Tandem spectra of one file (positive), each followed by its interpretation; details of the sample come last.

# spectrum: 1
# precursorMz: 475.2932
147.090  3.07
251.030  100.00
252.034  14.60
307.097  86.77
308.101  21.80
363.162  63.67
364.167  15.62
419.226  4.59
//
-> Ion formula probably C26H35N8O+. Another ion of the same compound would help confirm this. Much of the strong signal is not assigned to this ion. Eluted at 5.7 min.

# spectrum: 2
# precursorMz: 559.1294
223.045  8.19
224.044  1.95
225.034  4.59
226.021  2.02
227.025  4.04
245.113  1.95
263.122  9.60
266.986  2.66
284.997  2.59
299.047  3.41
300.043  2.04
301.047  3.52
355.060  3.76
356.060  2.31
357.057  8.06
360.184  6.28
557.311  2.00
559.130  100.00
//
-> Ion formula probably C26H25ClN6NaO3S+. A better scan would help confirm this. Estimated probability 0.69. Eluted at 6.2 min.
Chance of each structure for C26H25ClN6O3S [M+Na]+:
  N#CCCN(C1CCCC1)S(=O)(=O)c1ccc(Nc2ncc3c(n2)-c2ccc(Cl)cc2NC(=O)C3)cc1 0.08
  [C-]#[N+]CCN(C1CCCC1)S(=O)(=O)c1ccc(Nc2ncc3c(n2)-c2ccc(Cl)cc2NC(=O)C3)cc1 0.03
  not listed 0.89
Peak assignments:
  224.044 = C9H12ClNNaO2+
  360.184 = C23H24N2O2+•
  559.130 = C26H25ClN6NaO3S+ precursor

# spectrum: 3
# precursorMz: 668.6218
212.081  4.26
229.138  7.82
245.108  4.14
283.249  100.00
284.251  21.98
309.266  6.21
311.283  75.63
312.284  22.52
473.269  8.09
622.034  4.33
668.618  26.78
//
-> Ion formula probably C41H82NO5+. A better scan would help confirm this. Eluted at 6.5 min.

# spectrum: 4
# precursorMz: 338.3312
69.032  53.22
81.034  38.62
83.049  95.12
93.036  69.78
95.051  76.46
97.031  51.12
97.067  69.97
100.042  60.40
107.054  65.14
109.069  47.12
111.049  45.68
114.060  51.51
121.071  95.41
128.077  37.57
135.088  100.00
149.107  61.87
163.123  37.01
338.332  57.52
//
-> Low-mass fragments fit 83.049 C5H7O+, 81.034 C5H5O+. Eluted at 6.8 min.

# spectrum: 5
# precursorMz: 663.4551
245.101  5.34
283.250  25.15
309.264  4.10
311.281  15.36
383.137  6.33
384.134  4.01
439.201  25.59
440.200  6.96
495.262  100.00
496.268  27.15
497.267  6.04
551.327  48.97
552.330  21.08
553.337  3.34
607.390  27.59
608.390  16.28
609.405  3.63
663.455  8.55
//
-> Ion formula C42H64O4P+; adduct and structure open. A better scan would help confirm this. Eluted at 7.0 min.

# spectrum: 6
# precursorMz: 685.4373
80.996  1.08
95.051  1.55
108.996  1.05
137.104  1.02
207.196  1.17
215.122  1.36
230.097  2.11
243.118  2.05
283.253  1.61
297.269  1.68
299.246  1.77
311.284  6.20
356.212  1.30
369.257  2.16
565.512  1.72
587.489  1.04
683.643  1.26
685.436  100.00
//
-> Ion formula probably C37H67O7P2+. A better scan would help confirm this. Eluted at 7.1 min.

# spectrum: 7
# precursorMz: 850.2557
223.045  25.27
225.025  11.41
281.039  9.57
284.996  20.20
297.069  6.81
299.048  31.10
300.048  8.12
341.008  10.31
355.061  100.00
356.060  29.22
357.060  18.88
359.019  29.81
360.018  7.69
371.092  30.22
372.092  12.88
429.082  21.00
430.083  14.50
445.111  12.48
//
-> Ion formula probably C42H44NO18+. Another ion of the same compound would help confirm this. Estimated probability 0.78. Eluted at 7.6 min.
Peak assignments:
  223.045 = C7H11O8+
  225.025 = C6H9O9+
  284.996 = C6H7NO12+•
  356.060 = C14H14NO10+
  357.060 = C18H13O8+
  371.092 = C23H15O5+
  429.082 = C21H17O10+
  430.083 = C13H20NO15+

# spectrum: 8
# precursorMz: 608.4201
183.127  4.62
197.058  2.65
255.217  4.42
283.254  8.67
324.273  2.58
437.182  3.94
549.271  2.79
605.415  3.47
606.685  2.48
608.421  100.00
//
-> Ion formula probably C31H64NO6P2+. A better scan would help confirm this. Eluted at 7.9 min.

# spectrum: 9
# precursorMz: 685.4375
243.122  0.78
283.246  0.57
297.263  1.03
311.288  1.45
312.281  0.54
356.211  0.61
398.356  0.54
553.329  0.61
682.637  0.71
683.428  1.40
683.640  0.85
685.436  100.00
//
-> Ion formula C42H63NaO4P+; adduct and structure open. Another ion of the same compound would help confirm this. Eluted at 8.3 min.

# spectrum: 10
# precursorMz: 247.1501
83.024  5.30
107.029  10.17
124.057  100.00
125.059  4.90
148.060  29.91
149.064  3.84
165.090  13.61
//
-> No confident match or formula. Eluted at 8.6 min.

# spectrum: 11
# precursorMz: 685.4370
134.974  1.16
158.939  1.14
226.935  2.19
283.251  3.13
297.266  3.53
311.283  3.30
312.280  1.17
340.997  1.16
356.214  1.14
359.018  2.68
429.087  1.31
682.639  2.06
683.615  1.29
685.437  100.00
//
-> Ion formula C42H63NaO4P+; adduct and structure open. Another ion of the same compound would help confirm this. Eluted at 8.9 min.

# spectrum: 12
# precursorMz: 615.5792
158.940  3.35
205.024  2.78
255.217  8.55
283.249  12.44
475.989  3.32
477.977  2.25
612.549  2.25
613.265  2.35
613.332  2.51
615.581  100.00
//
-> Likely inorganic or metal-containing ion. A better scan would help confirm this. Estimated probability 0.78. Eluted at 9.0 min.

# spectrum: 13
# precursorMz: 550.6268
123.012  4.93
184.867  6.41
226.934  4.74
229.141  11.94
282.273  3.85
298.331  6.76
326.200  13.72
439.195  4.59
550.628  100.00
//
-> Likely inorganic or metal-containing ion. A better scan would help confirm this. Estimated probability 0.78. Eluted at 9.1 min.

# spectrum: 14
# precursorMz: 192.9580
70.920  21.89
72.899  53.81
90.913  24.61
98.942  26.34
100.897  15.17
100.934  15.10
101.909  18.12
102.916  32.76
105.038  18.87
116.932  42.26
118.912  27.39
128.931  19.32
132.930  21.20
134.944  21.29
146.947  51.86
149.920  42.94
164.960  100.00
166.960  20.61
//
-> Likely inorganic or metal-containing ion. Estimated probability 0.80. Eluted at 9.5 min.

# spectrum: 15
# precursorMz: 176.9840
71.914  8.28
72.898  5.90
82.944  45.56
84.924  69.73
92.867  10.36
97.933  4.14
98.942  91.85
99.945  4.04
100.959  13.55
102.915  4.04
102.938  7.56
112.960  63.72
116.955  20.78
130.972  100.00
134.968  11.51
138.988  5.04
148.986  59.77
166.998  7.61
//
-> Likely inorganic or metal-containing ion. Estimated probability 0.80. Eluted at 9.6 min.

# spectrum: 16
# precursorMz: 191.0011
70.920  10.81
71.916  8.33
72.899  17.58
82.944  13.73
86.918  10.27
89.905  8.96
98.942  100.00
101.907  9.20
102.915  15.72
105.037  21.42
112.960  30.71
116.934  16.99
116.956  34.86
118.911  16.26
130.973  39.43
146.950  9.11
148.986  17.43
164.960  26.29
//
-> Likely inorganic or metal-containing ion. Estimated probability 0.80. Eluted at 9.6 min.

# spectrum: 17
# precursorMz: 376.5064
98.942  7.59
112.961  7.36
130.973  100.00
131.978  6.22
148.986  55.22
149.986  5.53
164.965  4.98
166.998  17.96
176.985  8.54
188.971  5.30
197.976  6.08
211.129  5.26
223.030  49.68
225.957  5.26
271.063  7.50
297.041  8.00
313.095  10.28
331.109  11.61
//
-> Likely inorganic or metal-containing ion. A better scan would help confirm this. Estimated probability 0.77. Eluted at 9.6 min.

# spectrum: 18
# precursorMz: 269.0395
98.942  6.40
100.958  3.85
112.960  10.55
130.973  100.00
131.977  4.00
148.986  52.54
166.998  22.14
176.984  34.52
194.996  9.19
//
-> Likely inorganic or metal-containing ion. Estimated probability 0.80. Eluted at 9.6 min.

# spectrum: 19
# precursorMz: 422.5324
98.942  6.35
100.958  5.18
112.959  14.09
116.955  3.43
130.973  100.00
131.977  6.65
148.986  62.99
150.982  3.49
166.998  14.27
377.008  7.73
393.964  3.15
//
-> Likely inorganic or metal-containing ion. Estimated probability 0.80. Eluted at 9.7 min.

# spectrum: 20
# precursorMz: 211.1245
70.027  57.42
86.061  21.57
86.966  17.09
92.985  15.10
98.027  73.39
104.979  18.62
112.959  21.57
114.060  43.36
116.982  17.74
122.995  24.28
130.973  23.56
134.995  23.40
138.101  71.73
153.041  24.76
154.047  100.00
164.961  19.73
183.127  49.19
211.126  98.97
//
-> No confident match or formula. Eluted at 9.7 min.

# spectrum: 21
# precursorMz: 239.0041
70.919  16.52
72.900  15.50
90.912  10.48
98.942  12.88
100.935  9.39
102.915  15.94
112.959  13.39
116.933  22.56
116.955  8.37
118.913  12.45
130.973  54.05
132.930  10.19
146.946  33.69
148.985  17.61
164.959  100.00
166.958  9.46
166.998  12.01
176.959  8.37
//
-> Likely inorganic or metal-containing ion. Estimated probability 0.80. Eluted at 9.8 min.

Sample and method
Sample origin: Staphylococcus sp.
Instrument: impact HD
Extract: SPE HLB, 100% MeOH elution
Material: culture extract of skin isolate
Setting: human skin isolate
Medium: TSB
Data set: Human Skin Microbiome Isolates
